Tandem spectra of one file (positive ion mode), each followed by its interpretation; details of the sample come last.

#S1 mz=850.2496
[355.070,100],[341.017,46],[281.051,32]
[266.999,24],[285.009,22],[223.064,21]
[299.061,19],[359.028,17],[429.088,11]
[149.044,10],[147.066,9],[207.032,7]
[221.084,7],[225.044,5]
Low-mass fragments fit 149.044 C5H9O5+, 147.066 C6H11O4+. Formula: undetermined. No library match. Observed at 944 s.

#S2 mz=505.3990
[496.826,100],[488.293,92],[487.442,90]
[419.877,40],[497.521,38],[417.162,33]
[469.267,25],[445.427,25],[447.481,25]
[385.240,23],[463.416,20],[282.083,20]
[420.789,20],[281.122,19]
Ion formula probably C30H53N2O4+. A better scan would help confirm this. Much of the strong signal is not assigned to this ion. Observed at 1011 s.

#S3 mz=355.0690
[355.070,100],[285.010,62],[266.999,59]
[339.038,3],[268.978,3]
Likely siloxane background ion. Estimated probability 0.95. Observed at 999 s.

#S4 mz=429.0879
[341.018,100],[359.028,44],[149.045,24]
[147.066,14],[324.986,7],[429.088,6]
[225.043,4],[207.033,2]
Likely siloxane background ion. Estimated probability 0.95. Observed at 992 s.

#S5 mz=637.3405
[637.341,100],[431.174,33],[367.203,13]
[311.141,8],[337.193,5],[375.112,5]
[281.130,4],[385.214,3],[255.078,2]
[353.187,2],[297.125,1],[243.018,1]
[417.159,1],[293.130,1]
Tentative formulas, best first: C34H55O7P2+ 0.71. Top candidate: [M+H]+ of C34H54O7P2. If C34H55O7P2+: peaks explained: 431.174 C20H33O6P2+, 375.112 C16H25O6P2+, 367.203 C20H32O4P+, 353.187 C19H30O4P+, 337.193 C19H30O3P+, 311.141 C16H24O4P+, 281.130 C15H22O3P+, 255.078 C12H16O4P+. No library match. Observed at 950 s.

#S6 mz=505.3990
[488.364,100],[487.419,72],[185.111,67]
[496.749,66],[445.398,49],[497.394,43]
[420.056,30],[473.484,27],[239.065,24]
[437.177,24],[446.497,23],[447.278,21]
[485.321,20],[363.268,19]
Ion formula probably C30H53N2O4+. A better scan would help confirm this. Much of the strong signal is not assigned to this ion. Observed at 985 s.

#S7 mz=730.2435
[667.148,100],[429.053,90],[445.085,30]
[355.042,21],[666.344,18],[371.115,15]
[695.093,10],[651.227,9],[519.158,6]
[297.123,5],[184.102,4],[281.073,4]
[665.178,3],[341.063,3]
Likely siloxane background ion. A better scan would help confirm this. Estimated probability 0.93. Observed at 987 s.

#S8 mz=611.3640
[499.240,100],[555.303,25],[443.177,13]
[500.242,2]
Ion formula probably C40H52O3P+. Estimated probability 0.66. Observed at 983 s.
Chance of each structure for C40H51O3P [M+H]+: CC(C)(C)c1ccc(OP(Oc2ccc(-c3ccccc3)cc2)Oc2ccc(C(C)(C)C)cc2C(C)(C)C)c(C(C)(C)C)c1 (in silico), p=10%; something else, p=90%
Fragment ions: 555.303: C36H44O3P+ (loss of C4H8); 499.240: C32H36O3P+; 443.177: C28H28O3P+

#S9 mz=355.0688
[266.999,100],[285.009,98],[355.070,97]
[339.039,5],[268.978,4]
Likely siloxane background ion. Estimated probability 0.95. Observed at 955 s.

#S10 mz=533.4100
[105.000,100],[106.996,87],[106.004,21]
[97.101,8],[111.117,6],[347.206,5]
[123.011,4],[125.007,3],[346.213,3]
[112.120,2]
Low-mass fragments fit 111.117 C8H15+, 97.101 C7H13+. Formula: undetermined. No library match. Observed at 996 s.

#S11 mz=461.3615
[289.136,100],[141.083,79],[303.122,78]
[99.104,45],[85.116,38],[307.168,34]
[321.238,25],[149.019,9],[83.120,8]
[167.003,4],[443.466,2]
Ion formula C29H49O4+; adduct and structure open. A better scan would help confirm this. Much of the strong signal is not assigned to this ion. Observed at 980 s.

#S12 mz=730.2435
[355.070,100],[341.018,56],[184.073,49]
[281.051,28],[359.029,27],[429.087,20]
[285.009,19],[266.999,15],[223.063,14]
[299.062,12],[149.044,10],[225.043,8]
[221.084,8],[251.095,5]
Low-mass fragments fit 149.044 C5H9O5+. Formula: undetermined. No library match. Observed at 986 s.

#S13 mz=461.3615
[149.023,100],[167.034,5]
[M+H]+ of C29H48O4; a weak lead is 1-O-decyl 2-O-(9-methyldecyl) benzene-1,2-dicarboxylate, CCCCCCCCCCOC(=O)c1ccccc1C(=O)OCCCCCCCCC(C)C or something close to it. Estimated probability 0.52. Observed at 961 s.
Chance of each structure for C29H48O4 [M+H]+: 1-O-decyl 2-O-undecyl benzene-1,2-dicarboxylate, CCCCCCCCCCCOC(=O)c1ccccc1C(=O)OCCCCCCCCCC, p=25%; CCCCCCCCCCCCCCOC(=O)c1ccccc1C(=O)OC(C(C)C)C(C)C, p=4%; 2-O-heptan-2-yl 1-O-tetradecyl benzene-1,2-dicarboxylate, CCCCCCCCCCCCCCOC(=O)c1ccccc1C(=O)OC(C)CCCCC, p=3%; 1-O-decyl 2-O-(9-methyldecyl) benzene-1,2-dicarboxylate, CCCCCCCCCCOC(=O)c1ccccc1C(=O)OCCCCCCCCC(C)C, p=3%; something else, p=65%
Fragment ions: 167.034: C8H7O4+; 149.023: C8H5O3+

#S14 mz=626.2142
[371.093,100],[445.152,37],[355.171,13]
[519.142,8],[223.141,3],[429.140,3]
Likely siloxane background ion. A better scan would help confirm this. Estimated probability 0.93. Observed at 982 s.

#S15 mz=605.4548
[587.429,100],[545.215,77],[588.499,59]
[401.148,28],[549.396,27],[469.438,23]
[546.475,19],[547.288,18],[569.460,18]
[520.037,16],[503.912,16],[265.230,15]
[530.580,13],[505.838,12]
Ion formula probably C40H61O4+. A better scan would help confirm this. Observed at 1010 s.

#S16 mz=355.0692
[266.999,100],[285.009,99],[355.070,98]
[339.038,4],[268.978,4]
Likely siloxane background ion. Estimated probability 0.95. Observed at 946 s.

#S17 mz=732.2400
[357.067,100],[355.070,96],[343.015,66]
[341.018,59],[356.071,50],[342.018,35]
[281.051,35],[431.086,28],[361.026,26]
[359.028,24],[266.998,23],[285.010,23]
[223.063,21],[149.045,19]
Low-mass fragments fit 149.045 C5H9O5+. Formula: undetermined. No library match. Observed at 977 s.

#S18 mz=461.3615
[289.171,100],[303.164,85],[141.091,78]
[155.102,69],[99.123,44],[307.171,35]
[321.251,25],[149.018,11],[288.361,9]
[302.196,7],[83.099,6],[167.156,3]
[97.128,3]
Ion formula C29H49O4+; adduct and structure open. A better scan would help confirm this. Much of the strong signal is not assigned to this ion. Observed at 996 s.

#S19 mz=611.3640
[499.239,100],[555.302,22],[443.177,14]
Ion formula probably C40H52O3P+. Estimated probability 0.66. Observed at 947 s.
Chance of each structure for C40H51O3P [M+H]+: CC(C)(C)c1ccc(OP(Oc2ccc(-c3ccccc3)cc2)Oc2ccc(C(C)(C)C)cc2C(C)(C)C)c(C(C)(C)C)c1 (in silico), p=10%; something else, p=90%
Fragment ions: 555.302: C36H44O3P+ (loss of C4H8); 499.239: C32H36O3P+; 443.177: C28H28O3P+

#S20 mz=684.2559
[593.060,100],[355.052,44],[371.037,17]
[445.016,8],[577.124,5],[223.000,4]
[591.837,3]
Ion formula probably C24H46NO21+. A better scan would help confirm this. Much of the strong signal is not assigned to this ion. Observed at 1003 s.

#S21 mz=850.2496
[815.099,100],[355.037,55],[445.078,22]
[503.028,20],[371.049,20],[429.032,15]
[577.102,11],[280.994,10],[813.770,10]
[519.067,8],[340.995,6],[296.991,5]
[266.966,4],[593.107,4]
Likely siloxane background ion. A better scan would help confirm this. Estimated probability 0.93. Observed at 944 s.

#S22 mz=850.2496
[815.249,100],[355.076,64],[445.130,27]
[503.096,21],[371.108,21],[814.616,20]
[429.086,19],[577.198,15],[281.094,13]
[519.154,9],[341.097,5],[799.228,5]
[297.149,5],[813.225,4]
Likely siloxane background ion. A better scan would help confirm this. Estimated probability 0.93. Observed at 953 s.

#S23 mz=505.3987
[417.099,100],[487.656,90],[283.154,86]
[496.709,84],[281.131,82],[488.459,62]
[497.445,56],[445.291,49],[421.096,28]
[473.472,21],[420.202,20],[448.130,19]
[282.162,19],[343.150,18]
Ion formula probably C30H53N2O4+. A better scan would help confirm this. Much of the strong signal is not assigned to this ion. Observed at 1002 s.

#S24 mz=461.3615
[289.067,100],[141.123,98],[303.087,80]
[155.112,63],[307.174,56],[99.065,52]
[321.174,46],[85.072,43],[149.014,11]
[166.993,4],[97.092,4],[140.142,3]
Ion formula C29H49O4+; adduct and structure open. A better scan would help confirm this. Much of the strong signal is not assigned to this ion. Observed at 970 s.

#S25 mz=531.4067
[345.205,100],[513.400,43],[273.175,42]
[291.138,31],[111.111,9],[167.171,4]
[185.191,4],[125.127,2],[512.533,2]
Ion formula probably C30H59O5S+. Much of the strong signal is not assigned to this ion. Observed at 991 s.

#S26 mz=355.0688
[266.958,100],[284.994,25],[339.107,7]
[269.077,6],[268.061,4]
Likely siloxane background ion. A better scan would help confirm this. Estimated probability 0.93. Observed at 955 s.

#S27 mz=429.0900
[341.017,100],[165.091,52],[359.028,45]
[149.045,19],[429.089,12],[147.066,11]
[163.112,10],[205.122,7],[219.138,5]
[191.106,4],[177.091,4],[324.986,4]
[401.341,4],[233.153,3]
Likely siloxane background ion. Estimated probability 0.95. Observed at 951 s.

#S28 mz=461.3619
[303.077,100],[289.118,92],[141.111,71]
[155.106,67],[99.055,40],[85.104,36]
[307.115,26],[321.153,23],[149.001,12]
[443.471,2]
Ion formula C29H49O4+; adduct and structure open. A better scan would help confirm this. Much of the strong signal is not assigned to this ion. Observed at 1007 s.

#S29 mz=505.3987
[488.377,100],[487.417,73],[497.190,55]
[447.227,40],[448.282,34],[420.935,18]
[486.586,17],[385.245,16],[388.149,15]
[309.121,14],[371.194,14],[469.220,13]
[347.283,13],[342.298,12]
Ion formula probably C30H53N2O4+. A better scan would help confirm this. Much of the strong signal is not assigned to this ion. Observed at 967 s.

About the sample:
Instrument: LTQ Velos ETD
Sample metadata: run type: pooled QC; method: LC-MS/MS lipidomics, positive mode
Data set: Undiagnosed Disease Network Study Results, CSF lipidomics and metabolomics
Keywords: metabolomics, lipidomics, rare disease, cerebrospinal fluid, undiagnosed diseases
